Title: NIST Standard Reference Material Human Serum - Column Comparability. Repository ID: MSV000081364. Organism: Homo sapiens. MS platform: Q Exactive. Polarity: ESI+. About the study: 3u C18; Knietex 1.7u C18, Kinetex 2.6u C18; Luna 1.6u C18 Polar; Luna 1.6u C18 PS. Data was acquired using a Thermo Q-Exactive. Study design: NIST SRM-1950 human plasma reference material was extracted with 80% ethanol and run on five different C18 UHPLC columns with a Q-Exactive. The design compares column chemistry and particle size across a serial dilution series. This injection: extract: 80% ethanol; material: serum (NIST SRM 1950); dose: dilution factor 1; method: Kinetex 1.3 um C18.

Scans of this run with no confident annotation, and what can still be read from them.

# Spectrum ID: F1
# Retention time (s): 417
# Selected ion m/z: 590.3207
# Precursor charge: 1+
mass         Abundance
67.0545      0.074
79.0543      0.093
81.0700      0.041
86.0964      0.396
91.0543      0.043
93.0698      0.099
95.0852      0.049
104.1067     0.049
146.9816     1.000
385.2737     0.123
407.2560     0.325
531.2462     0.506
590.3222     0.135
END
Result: Tentatively the lipid LPC 22:6 (C30H50NO7P, [M+Na]+). (p = 0.60).
Fragment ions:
  67.0545 C5H7+
  79.0543 C6H7+
  81.0700 C6H9+
  86.0964 C5H12N+
  91.0543 C7H7+
  93.0698 C7H9+
  95.0852 C7H11+
  104.1067 C5H14NO+
  146.9816 C2H5NaO4P+
  385.2737 C25H37O3+
  531.2462 C27H41NaO7P+ (loss of C3H9N)
  590.3222 precursor

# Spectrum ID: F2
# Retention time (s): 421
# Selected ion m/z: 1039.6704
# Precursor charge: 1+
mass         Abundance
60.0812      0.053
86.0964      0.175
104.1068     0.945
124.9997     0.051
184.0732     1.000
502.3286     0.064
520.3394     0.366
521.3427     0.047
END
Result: Ion formula probably C52H101N2O14P2+. (p = 0.84).
Fragment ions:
  60.0812 C3H10N+
  86.0964 C5H12N+
  104.1068 C5H14NO+
  124.9997 C2H6O4P+
  184.0732 C5H15NO4P+
  502.3286 C26H49NO6P+

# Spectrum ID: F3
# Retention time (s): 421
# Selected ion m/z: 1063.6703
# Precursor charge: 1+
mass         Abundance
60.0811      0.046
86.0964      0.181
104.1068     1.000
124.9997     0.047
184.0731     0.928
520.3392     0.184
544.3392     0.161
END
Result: Low-mass fragments fit 104.1068 C5H14NO+, 86.0964 C5H12N+. Commonly read as 104.1068 (choline), though other structures fit. No confident formula. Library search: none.

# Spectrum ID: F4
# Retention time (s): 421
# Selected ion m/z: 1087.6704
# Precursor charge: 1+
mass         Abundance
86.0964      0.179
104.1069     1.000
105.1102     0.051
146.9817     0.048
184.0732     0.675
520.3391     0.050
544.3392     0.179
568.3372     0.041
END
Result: Ion formula probably C56H101N2O14P2+. (p = 0.59).
Fragment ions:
  86.0964 C5H12N+
  104.1069 C5H14NO+
  184.0732 C5H15NO4P+

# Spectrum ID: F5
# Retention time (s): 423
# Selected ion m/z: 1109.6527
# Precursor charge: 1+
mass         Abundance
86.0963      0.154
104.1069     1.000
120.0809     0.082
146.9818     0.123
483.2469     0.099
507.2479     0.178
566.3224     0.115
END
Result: Ion formula probably C56H100N2NaO14P2+. (p = 0.64).
Fragment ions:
  86.0963 C5H12N+
  104.1069 C5H14NO+
  120.0809 C8H10N+
  146.9818 C2H5NaO4P+

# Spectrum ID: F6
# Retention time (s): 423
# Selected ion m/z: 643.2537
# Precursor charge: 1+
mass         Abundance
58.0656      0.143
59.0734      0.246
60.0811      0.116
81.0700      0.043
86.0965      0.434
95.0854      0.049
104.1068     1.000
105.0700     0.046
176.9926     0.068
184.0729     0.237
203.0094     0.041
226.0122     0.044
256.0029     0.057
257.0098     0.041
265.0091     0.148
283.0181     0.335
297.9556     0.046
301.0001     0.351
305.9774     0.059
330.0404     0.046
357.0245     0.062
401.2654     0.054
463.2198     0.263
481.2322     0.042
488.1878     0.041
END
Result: Low-mass fragments fit 104.1068 C5H14NO+, 86.0965 C5H12N+, 60.0811 C3H10N+, 58.0656 C3H8N+. Commonly read as 104.1068 (choline), though other structures fit. No confident formula. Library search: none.

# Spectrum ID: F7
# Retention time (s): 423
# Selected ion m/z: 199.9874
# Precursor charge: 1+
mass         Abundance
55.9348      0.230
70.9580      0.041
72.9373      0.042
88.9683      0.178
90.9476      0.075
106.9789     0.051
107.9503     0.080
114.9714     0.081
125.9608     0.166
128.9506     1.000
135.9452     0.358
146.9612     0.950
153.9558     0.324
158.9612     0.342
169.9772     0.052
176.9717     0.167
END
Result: Reads as inorganic or metal-containing ion. (p = 0.80)

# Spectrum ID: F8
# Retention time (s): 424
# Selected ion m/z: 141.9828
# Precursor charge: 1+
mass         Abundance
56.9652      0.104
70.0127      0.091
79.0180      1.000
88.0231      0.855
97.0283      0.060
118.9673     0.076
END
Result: Low-mass fragments fit 79.0180 C5H3O+. No confident formula. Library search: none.

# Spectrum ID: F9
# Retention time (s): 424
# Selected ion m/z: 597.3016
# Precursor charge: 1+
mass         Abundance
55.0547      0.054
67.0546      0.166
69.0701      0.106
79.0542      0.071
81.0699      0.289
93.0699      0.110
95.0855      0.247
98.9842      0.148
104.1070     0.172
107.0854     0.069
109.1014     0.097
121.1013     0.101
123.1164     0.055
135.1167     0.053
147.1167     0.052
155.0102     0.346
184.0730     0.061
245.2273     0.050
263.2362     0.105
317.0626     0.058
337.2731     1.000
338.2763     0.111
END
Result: Tentatively the lipid LPI 18:2 (C27H49O12P, [M+H]+). (p = 0.62).
Fragment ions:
  55.0547 C4H7+
  67.0546 C5H7+
  69.0701 C5H9+
  79.0542 C6H7+
  81.0699 C6H9+
  93.0699 C7H9+
  95.0855 C7H11+
  98.9842 H4O4P+
  107.0854 C8H11+
  109.1014 C8H13+
  121.1013 C9H13+
  123.1164 C9H15+
  135.1167 C10H15+
  147.1167 C11H15+
  155.0102 C3H8O5P+
  245.2273 C18H29+
  263.2362 C18H31O+
  317.0626 C9H18O10P+
  337.2731 C21H37O3+

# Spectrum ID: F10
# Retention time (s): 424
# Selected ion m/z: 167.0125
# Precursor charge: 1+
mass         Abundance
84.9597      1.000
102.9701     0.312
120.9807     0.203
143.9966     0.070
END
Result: Reads as inorganic or metal-containing ion. (p = 0.80)

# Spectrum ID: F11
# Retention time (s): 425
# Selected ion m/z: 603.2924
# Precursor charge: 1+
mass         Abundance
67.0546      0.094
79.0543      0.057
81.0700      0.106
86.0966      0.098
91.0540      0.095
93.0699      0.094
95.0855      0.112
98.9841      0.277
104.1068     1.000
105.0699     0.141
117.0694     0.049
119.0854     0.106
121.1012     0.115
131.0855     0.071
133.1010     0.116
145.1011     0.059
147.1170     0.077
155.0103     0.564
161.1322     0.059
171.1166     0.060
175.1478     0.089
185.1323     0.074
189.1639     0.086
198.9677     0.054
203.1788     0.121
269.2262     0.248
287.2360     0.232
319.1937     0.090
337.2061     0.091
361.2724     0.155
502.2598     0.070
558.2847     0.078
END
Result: Ion formula probably C29H48O11P+. (p = 0.69).
Fragment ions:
  67.0546 C5H7+
  79.0543 C6H7+
  81.0700 C6H9+
  91.0540 C7H7+
  93.0699 C7H9+
  95.0855 C7H11+
  98.9841 H4O4P+
  105.0699 C8H9+
  117.0694 C9H9+
  119.0854 C9H11+
  121.1012 C9H13+
  131.0855 C10H11+
  133.1010 C10H13+
  145.1011 C11H13+
  147.1170 C11H15+
  155.0103 C3H8O5P+
  161.1322 C12H17+
  171.1166 C13H15+
  175.1478 C13H19+
  185.1323 C14H17+
  189.1639 C14H21+
  203.1788 C15H23+
  269.2262 C20H29+
  287.2360 C20H31O+
  361.2724 C23H37O3+

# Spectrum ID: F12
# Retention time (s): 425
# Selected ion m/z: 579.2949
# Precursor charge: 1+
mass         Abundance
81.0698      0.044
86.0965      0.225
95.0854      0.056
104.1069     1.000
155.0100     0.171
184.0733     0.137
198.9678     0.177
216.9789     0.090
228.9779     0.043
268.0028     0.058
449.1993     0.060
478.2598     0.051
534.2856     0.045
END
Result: Low-mass fragments fit 104.1069 C5H14NO+, 95.0854 C7H11+, 86.0965 C5H12N+. Commonly read as 104.1069 (choline), though other structures fit. No confident formula. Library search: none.

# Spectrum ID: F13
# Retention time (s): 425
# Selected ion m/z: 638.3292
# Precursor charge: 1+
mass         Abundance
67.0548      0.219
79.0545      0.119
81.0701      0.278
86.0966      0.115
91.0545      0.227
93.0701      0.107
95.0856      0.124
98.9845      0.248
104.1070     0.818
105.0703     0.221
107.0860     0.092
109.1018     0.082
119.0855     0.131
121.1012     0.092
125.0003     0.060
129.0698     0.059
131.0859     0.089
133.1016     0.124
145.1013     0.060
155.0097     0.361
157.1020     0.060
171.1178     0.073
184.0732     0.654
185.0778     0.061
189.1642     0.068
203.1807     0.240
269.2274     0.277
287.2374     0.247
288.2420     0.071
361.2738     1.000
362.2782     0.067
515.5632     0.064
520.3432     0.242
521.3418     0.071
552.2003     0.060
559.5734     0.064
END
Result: Ion formula probably C29H53NO12P+. (p = 0.89).
Fragment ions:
  67.0548 C5H7+
  79.0545 C6H7+
  81.0701 C6H9+
  91.0545 C7H7+
  93.0701 C7H9+
  95.0856 C7H11+
  98.9845 H4O4P+
  105.0703 C8H9+
  107.0860 C8H11+
  109.1018 C8H13+
  119.0855 C9H11+
  121.1012 C9H13+
  125.0003 C2H6O4P+
  129.0698 C10H9+
  131.0859 C10H11+
  133.1016 C10H13+
  145.1013 C11H13+
  155.0097 C3H8O5P+
  157.1020 C12H13+
  184.0732 C5H15NO4P+
  189.1642 C14H21+
  269.2274 C20H29+
  287.2374 C20H31O+
  361.2738 C23H37O3+

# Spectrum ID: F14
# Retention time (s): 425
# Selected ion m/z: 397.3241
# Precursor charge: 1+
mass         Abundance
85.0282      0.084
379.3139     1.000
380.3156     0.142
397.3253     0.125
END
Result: Mass differences fit H2O to 379.3139. Low-mass fragments fit 85.0282 C4H5O2+. Tentative formulas, best first: C23H45N2OS+ 0.19. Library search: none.

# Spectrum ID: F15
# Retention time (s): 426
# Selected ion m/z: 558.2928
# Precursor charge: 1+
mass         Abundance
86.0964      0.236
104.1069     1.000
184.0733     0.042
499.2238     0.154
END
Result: Tentatively the lipid LPC 18:2 (C26H50NO7P, [M+K]+). (p = 0.58).
Fragment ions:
  86.0964 C5H12N+
  104.1069 C5H14NO+
  499.2238 C23H41KO7P+ (loss of C3H9N)

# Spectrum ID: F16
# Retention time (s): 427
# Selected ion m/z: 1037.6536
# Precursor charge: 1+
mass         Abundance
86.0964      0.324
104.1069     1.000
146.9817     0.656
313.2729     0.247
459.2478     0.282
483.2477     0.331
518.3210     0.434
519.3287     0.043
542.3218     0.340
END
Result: Tentatively the lipid LPC 17:1 (C25H50NO7P, [2M+Na]+). Another ion of the same compound would help confirm this. (p = 0.62).
Fragment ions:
  86.0964 C5H12N+
  104.1069 C5H14NO+
  146.9817 C2H5NaO4P+
  518.3210 C24H50NNaO7P+
